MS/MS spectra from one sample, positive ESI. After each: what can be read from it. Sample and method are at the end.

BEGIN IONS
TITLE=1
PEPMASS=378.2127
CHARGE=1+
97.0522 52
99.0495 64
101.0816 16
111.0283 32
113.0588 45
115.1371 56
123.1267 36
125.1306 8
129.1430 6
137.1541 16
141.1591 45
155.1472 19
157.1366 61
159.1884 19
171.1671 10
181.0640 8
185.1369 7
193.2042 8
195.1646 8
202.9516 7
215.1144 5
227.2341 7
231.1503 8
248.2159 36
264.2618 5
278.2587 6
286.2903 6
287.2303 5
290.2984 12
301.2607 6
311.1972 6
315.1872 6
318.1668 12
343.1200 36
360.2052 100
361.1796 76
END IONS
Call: Best ion formula, uncertain: C17H32NO8+. A better scan would help confirm this. RT 204 s.

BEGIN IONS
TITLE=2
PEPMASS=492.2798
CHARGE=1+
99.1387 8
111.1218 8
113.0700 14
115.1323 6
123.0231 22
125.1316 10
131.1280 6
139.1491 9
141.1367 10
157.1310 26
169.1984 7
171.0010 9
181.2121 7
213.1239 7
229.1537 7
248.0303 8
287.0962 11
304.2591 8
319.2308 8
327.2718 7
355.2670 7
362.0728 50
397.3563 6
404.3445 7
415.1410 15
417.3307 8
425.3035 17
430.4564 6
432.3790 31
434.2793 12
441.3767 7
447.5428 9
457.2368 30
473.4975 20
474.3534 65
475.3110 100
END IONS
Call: Composition C23H42NO10+; not identified further. A better scan would help confirm this. RT 244 s.

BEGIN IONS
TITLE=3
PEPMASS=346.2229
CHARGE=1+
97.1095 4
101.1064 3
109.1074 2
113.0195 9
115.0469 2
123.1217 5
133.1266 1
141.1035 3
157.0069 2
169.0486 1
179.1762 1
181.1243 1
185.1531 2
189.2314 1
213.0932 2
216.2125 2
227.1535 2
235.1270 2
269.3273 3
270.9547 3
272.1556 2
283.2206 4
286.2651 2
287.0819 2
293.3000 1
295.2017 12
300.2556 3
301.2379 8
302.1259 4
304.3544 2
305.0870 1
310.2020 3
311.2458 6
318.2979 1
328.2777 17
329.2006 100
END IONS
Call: Best ion formula, uncertain: C17H32NO6+. A better scan would help confirm this. RT 230 s.

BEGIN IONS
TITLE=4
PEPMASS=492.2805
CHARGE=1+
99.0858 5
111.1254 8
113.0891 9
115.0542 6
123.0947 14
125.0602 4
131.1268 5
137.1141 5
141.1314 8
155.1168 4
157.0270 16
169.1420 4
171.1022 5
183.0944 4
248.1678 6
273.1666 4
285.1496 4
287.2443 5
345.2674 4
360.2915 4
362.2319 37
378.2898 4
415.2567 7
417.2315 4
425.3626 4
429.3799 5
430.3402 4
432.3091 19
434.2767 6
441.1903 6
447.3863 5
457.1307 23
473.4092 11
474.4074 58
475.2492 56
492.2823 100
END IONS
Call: Composition C23H42NO10+; not identified further. A better scan would help confirm this. RT 199 s.

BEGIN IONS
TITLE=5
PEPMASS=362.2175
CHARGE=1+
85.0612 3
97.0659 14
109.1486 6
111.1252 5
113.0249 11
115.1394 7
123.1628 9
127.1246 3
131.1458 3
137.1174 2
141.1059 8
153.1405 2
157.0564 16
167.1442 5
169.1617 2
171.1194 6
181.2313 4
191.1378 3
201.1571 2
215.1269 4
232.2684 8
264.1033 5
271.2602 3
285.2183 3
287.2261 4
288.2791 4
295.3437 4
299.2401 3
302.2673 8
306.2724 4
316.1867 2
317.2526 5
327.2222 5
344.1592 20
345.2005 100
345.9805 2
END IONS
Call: Composition C17H32NO7+; not identified further. A better scan would help confirm this. RT 226 s.

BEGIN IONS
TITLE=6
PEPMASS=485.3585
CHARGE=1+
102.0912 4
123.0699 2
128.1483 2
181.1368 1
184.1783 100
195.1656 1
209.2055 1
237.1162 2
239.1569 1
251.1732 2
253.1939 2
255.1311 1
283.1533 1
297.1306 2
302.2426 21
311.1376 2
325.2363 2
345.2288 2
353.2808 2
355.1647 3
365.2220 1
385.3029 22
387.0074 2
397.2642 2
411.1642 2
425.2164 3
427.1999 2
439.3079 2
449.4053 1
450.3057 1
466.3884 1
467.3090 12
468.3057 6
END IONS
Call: Composition C26H49N2O6+; not identified further. A better scan would help confirm this. RT 209 s.

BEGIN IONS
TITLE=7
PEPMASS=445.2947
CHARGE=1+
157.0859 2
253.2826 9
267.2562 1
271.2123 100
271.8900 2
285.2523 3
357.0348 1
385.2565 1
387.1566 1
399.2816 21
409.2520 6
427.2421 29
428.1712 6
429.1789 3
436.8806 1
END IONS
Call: Composition C27H41O5+; not identified further. A better scan would help confirm this. Much of the strong signal is not assigned to this ion. RT 234 s.

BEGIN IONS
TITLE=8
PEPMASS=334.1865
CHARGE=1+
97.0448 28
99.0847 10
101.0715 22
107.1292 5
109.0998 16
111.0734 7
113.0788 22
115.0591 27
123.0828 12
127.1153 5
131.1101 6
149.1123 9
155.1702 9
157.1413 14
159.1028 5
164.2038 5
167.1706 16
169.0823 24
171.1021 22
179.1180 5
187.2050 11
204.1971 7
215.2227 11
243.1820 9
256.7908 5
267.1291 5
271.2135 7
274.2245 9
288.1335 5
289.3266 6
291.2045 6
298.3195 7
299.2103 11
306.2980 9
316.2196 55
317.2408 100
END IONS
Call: Best ion formula, uncertain: C15H28NO7+. A better scan would help confirm this. Much of the strong signal is not assigned to this ion. RT 205 s.

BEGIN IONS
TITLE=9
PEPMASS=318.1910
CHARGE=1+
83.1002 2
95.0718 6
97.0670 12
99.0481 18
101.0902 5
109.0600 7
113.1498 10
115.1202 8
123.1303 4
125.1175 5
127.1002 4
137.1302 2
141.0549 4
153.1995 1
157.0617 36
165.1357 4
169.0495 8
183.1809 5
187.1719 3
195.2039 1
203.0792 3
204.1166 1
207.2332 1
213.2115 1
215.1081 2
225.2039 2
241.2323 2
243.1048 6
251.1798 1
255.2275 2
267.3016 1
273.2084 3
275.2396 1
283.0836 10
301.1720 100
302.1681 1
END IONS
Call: Best ion formula, uncertain: C15H28NO6+. A better scan would help confirm this. Much of the strong signal is not assigned to this ion. RT 227 s.

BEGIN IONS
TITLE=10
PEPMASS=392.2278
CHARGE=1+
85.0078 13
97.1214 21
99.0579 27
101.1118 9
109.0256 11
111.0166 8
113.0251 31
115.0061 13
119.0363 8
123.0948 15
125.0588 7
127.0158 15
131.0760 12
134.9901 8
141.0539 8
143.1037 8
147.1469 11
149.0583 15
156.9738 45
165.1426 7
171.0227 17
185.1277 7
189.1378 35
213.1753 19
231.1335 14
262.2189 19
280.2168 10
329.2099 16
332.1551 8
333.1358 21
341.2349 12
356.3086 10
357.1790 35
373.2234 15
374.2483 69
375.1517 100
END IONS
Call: Best ion formula, uncertain: C18H34NO8+. A better scan would help confirm this. RT 243 s.

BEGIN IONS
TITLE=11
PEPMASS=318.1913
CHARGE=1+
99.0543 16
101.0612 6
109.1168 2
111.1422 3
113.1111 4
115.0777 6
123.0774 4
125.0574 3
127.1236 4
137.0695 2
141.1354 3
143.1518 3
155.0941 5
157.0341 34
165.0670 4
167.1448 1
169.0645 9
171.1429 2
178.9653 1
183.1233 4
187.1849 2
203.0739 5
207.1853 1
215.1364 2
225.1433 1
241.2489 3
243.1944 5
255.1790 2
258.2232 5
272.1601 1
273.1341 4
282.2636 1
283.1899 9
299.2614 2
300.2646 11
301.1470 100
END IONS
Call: Composition C15H28NO6+; not identified further. A better scan would help confirm this. Much of the strong signal is not assigned to this ion. RT 196 s.

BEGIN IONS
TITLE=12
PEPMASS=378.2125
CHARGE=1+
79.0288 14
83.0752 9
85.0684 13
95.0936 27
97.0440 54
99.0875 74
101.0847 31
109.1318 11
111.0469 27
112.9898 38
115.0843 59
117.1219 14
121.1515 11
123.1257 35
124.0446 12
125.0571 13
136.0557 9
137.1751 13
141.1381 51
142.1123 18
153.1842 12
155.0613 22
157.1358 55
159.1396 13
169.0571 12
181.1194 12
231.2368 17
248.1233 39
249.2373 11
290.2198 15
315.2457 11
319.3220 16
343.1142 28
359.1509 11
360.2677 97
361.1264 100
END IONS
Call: By mass alone: 141.1381 C8H17N2+, 79.0288 C4H3N2+. RT 225 s.

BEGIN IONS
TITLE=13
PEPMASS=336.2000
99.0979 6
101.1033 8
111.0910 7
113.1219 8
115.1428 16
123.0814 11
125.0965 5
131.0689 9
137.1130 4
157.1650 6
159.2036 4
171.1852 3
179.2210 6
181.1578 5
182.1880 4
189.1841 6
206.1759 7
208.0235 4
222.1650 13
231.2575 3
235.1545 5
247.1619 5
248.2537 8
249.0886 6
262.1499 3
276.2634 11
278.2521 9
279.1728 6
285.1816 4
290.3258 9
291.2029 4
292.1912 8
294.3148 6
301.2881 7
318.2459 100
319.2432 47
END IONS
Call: Best ion formula, uncertain: C15H30NO7+. A better scan would help confirm this. RT 212 s.

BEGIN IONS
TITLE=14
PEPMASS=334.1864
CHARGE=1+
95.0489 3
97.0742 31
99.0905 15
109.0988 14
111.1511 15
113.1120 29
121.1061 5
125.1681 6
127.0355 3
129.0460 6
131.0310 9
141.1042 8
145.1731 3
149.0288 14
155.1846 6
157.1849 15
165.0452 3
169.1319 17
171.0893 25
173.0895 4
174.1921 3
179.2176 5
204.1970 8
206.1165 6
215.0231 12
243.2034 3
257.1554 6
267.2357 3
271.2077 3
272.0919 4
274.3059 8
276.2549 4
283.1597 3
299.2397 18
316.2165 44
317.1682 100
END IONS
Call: Best ion formula, uncertain: C15H28NO7+. A better scan would help confirm this. Much of the strong signal is not assigned to this ion. RT 226 s.

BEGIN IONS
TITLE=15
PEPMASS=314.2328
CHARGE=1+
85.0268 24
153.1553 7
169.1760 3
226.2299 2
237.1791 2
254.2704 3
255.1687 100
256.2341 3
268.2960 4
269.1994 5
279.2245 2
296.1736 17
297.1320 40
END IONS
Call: Best ion formula, uncertain: C17H32NO4+. A better scan would help confirm this. RT 198 s.

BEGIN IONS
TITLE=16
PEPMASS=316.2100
85.0054 5
86.0145 1
102.0774 7
123.1557 2
125.1167 1
155.1195 2
159.1324 2
176.1291 14 C8H18NO3+ (loss of C8H12O2)
184.2347 5
189.2149 1
216.1357 100
217.1333 2
239.2249 6
255.1722 3
256.1667 11
257.1655 30
260.1854 5 C13H26NO4+ (loss of C3H4O)
270.2061 2
271.1468 2
280.2880 1
281.1138 3
288.2269 1
298.1255 7
299.1630 40
END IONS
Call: C16H30NO5+; most likely C16H29NO5 as [M+H]+. No structure assigned. A better scan would help confirm this. (p = 0.72). RT 190 s.
Structure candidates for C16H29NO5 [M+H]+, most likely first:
26% COC(=O)CCC(=O)OCCN1C(C)(C)CC(O)CC1(C)C
12% C=C(CC(=O)OC)OOCCN1C(C)(C)CC(O)CC1(C)C
62% not listed

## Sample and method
Source: Homo sapiens
Instrument: LTQ Velos ETD
Preparation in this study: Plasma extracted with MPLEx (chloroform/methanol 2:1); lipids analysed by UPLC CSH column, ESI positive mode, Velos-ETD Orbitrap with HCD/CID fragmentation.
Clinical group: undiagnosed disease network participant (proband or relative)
Material: blood plasma
Method: LC-MS/MS lipidomics, positive mode
Data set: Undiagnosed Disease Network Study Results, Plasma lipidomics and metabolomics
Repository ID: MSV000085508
